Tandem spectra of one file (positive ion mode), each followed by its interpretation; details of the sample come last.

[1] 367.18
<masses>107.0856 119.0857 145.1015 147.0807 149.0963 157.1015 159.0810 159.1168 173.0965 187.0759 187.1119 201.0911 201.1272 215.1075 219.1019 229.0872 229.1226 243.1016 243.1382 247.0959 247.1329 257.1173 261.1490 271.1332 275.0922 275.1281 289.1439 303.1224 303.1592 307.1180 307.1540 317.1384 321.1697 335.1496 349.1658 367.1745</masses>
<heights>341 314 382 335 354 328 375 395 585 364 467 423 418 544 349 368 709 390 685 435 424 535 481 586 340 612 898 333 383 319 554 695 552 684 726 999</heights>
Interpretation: Reads as calcium adduct ion (CaC18H31O5+). Observed at 444 s.

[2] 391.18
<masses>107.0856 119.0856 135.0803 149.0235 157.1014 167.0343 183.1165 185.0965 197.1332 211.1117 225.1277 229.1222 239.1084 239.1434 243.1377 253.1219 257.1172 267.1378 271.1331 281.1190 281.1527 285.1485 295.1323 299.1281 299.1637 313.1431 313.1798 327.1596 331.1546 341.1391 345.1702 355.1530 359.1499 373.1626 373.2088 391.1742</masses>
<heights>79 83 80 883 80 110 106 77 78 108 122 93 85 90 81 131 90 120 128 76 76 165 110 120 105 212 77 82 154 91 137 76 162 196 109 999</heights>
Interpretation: Small ions: 119.0856 C9H11+, 107.0856 C8H11+. Observed at 444 s.

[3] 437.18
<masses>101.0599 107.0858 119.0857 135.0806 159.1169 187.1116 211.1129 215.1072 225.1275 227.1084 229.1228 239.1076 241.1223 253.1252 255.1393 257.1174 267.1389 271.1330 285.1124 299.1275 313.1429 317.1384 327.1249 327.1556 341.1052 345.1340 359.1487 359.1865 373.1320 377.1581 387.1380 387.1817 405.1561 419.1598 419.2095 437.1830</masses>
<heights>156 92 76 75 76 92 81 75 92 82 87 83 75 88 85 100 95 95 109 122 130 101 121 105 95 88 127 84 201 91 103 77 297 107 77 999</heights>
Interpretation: Small ions: 159.1169 C12H15+, 135.0806 C9H11O+, 119.0857 C9H11+, 107.0858 C8H11+, 101.0599 C5H9O2+. Observed at 445 s.

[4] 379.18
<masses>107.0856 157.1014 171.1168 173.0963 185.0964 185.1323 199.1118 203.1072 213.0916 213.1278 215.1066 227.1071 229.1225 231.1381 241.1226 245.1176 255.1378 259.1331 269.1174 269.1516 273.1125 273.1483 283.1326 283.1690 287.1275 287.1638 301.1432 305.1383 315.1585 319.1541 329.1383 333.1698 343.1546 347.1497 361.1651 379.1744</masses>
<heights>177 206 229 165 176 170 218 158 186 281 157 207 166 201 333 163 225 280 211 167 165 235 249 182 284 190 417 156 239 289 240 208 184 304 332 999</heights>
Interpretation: Reads as calcium adduct ion (CaC16H34NO4Cl+). Observed at 447 s.

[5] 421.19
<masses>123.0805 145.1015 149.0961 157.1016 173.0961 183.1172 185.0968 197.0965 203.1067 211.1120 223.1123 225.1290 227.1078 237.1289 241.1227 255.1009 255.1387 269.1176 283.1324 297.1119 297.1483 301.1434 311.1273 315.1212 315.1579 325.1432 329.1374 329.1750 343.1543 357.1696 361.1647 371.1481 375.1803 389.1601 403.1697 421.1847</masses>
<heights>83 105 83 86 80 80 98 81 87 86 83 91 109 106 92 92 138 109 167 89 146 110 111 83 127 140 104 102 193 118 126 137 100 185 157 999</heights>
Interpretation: Reads as calcium adduct ion (CaC18H36NO5Cl+). Observed at 450 s.

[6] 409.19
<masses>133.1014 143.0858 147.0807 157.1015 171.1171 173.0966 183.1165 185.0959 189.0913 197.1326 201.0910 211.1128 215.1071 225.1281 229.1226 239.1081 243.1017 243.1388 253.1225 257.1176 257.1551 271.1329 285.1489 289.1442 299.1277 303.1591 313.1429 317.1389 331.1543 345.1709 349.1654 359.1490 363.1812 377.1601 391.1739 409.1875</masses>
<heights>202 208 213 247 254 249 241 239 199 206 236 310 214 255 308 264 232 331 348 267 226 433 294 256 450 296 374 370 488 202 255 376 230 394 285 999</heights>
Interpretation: Reads as calcium adduct ion (CaC17H36NO5Cl+). Observed at 454 s.

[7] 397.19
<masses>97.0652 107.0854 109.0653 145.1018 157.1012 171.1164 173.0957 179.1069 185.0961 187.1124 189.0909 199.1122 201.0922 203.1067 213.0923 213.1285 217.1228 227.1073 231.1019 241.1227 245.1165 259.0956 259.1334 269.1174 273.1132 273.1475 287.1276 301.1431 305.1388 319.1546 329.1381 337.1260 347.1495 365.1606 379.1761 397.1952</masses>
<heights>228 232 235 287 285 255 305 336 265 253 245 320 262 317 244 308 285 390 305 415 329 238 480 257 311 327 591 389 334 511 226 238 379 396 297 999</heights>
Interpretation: Reads as calcium adduct ion (CaC16H36NO5Cl+). Observed at 461 s.

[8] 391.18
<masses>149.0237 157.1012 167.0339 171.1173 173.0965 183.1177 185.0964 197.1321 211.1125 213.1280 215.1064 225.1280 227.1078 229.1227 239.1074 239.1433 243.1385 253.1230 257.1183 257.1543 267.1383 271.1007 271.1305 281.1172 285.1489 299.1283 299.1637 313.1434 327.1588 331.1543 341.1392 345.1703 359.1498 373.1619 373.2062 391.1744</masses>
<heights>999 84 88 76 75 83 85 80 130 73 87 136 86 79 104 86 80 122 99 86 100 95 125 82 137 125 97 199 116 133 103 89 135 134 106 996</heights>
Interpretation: Small ions: 171.1173 C13H15+. Observed at 465 s.

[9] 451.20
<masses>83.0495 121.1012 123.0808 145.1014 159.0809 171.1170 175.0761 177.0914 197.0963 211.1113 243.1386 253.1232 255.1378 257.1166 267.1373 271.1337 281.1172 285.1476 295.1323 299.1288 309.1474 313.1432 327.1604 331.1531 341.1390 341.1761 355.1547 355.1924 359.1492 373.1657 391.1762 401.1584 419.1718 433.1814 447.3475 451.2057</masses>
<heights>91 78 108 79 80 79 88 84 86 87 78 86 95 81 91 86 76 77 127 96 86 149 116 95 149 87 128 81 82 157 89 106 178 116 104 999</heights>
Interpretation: Reads as calcium adduct ion (CaC17H36N4O5Cl+). Observed at 466 s.

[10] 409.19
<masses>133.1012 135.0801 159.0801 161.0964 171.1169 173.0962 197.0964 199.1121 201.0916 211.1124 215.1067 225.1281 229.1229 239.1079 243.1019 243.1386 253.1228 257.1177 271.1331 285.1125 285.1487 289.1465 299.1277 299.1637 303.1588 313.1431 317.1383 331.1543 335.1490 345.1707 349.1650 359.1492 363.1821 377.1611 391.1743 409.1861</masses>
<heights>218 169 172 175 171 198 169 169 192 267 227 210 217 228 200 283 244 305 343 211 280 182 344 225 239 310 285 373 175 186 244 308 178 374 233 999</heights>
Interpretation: Reads as calcium adduct ion (CaC17H36NO5Cl+). Observed at 472 s.

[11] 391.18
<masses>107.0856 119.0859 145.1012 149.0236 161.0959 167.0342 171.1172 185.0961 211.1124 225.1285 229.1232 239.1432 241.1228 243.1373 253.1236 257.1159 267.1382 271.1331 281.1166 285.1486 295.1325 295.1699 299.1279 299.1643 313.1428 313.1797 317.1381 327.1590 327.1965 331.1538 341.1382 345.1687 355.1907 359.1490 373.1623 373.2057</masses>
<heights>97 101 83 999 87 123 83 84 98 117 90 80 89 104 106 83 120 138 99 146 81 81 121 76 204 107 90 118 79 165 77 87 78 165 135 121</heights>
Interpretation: Small ions: 171.1172 C13H15+, 119.0859 C9H11+, 107.0856 C8H11+. Observed at 473 s.

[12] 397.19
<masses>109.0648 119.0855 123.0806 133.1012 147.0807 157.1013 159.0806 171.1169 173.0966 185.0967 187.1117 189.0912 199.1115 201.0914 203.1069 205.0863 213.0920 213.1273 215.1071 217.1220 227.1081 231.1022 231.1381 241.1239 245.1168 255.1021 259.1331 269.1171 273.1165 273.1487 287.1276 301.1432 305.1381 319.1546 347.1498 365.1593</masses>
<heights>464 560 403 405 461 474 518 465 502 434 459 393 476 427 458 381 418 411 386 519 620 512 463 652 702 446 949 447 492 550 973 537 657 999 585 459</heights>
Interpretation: Reads as calcium adduct ion (CaC16H36NO5Cl+). Observed at 477 s.

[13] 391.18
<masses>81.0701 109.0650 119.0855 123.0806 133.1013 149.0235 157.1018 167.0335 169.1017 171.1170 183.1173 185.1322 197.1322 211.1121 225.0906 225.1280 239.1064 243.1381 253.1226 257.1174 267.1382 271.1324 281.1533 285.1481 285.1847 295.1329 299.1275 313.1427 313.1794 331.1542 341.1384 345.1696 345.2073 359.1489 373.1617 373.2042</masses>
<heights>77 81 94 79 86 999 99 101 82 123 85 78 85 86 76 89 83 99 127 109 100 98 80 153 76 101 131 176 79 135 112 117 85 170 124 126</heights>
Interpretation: Small ions: 171.1170 C13H15+, 169.1017 C13H13+, 133.1013 C10H13+, 123.0806 C8H11O+, 119.0855 C9H11+, 109.0650 C7H9O+, 81.0701 C6H9+. Observed at 480 s.

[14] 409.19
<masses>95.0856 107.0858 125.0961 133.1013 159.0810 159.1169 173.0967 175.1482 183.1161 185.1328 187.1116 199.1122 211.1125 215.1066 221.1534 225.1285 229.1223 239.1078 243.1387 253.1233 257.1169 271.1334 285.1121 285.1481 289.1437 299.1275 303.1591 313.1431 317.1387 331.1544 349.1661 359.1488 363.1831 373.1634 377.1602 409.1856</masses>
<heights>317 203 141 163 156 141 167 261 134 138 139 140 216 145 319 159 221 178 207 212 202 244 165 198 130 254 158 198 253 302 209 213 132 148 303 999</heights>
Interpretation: Reads as calcium adduct ion (CaC17H36NO5Cl+). Observed at 489 s.

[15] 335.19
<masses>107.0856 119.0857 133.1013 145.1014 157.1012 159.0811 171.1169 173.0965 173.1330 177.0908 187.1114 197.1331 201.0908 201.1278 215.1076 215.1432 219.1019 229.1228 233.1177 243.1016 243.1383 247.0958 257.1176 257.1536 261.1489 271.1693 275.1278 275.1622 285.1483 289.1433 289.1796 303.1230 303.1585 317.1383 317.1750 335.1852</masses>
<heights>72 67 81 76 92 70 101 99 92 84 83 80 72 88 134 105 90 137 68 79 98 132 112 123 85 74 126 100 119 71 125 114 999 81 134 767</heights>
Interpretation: Reads as calcium adduct ion (CaC18H31O3+). Observed at 494 s.

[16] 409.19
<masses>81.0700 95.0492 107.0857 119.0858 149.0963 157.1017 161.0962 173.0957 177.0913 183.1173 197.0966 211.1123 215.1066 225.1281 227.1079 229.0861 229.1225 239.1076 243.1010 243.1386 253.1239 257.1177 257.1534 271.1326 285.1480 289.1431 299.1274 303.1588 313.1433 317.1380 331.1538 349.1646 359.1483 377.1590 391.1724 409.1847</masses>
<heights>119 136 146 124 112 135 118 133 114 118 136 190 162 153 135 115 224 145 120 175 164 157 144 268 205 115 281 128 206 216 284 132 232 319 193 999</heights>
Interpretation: Reads as calcium adduct ion (CaC17H36NO5Cl+). Observed at 495 s.

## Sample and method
Source given for the study: environmental samples
MS platform: Q Exactive
Study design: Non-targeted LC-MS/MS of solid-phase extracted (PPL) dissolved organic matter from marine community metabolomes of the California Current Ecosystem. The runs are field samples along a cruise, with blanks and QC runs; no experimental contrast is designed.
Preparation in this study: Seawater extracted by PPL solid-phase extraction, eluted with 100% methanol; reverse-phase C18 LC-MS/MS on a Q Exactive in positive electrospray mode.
This injection: latitude and longitude as deposited: 34.85 N, 121.44 W; material: seawater dissolved organic matter; extract: PPL solid-phase extraction, methanol elution; method: C18 reverse phase, positive ESI, Q Exactive
Dataset: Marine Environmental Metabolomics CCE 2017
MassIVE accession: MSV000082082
